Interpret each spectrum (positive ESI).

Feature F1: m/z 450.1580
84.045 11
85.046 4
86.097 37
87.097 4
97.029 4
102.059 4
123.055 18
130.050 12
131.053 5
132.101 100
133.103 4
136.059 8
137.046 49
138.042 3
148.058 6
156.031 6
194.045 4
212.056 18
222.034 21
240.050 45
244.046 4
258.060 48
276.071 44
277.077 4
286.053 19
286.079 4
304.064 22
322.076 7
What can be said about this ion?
Ion formula probably C18H28NO12+. Retention 2.7 min.
Fragment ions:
84.045: C4H6NO+
86.097: C5H12N+
130.050: C5H8NO3+
132.101: C6H14NO2+
137.046: C7H7NO2+•
194.045: C9H8NO4+
212.056: C9H10NO5+
240.050: C10H10NO6+
244.046: C9H10NO7+
258.060: C10H12NO7+ (C8H16O5 lost)
276.071: C10H14NO8+ (C8H14O4 lost)
286.053: C11H12NO8+ (C7H16O4 lost)
304.064: C11H14NO9+ (C7H14O3 lost)
322.076: C11H16NO10+ (C7H12O2 lost)

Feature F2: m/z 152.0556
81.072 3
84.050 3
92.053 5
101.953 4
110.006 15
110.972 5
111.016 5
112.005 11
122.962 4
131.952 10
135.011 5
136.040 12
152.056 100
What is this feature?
Ion formula probably C5H6N5O+. This spectrum alone may not be enough to confirm it. Retention 3.4 min.

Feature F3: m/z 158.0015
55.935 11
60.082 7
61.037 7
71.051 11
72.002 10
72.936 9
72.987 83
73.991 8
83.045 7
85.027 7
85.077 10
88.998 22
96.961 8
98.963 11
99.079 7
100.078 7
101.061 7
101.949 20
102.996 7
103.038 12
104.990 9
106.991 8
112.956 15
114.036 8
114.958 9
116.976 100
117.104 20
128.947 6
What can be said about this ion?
Neutral losses: C3H2O3 to 72.002. Retention 4.2 min.

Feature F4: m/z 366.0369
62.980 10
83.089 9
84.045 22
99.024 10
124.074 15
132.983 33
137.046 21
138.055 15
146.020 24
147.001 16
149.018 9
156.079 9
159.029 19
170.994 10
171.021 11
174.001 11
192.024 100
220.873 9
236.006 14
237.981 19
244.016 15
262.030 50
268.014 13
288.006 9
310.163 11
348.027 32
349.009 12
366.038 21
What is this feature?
Neutral losses: H2O to 348.027. Ranked ion formulas (unconfirmed): C14H12N3O7S+ 0.73; C10H18NNaO8PS+ 0.11. Top candidate: [M+H]+ of C14H11N3O7S. Assuming C14H12N3O7S+: fragment formulas: 348.027 C14H10N3O6S+, 244.016 C11H6N3O2S+, 192.024 C4H6N3O6+, 171.021 C6H7N2O2S+, 159.029 C6H7O5+, 156.079 C11H10N+, 149.018 C3H5N2O5+, 138.055 C7H8NO2+. Retention 3.1 min.

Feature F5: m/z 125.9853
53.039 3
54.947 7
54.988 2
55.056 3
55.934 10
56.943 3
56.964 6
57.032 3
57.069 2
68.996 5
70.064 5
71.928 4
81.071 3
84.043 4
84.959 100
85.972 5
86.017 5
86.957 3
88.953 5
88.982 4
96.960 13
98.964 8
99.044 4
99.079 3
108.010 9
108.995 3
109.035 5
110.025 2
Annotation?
Likely inorganic or metal-containing ion. Retention 3.2 min.

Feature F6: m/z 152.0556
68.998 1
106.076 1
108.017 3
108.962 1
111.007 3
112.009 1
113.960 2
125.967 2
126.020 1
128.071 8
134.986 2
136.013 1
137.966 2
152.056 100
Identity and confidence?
Unassigned. Retention 2.5 min.

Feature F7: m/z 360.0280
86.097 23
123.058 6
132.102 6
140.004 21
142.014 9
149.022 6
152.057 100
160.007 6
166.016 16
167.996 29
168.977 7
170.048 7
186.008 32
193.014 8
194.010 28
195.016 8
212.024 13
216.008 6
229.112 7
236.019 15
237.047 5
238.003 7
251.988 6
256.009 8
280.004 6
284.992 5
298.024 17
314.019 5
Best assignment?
By mass alone: 142.014 C5H4NO4+, 132.102 C6H14NO2+, 86.097 C5H12N+. Often a marker: 86.097 (leucine or isoleucine immonium); isomers are possible. Ranked ion formulas (unconfirmed): C12H14N3O6S2+ 0.11. Retention 2.9 min.

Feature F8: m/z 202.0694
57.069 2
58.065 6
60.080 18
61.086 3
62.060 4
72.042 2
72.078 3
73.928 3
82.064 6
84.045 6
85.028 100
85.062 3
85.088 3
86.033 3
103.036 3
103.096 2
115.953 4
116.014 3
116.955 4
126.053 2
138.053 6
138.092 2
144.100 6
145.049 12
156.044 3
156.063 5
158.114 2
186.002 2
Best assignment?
Ion formula probably C8H12NO5+. Retention 3.3 min.
Fragment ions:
58.065: C3H8N+ (C5H4O5 lost)
62.060: C2H8NO+ (C6H4O4 lost)
82.064: C5H8N+ (C3H4O5 lost)
84.045: C4H6NO+ (C4H6O4 lost)
85.028: C4H5O2+ (C4H7NO3 lost)
145.049: C6H9O4+ (C2H3NO lost)

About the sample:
Source given for the study: Homo sapiens
Acquired on: 6545 Q-TOF LC/MS
Dataset: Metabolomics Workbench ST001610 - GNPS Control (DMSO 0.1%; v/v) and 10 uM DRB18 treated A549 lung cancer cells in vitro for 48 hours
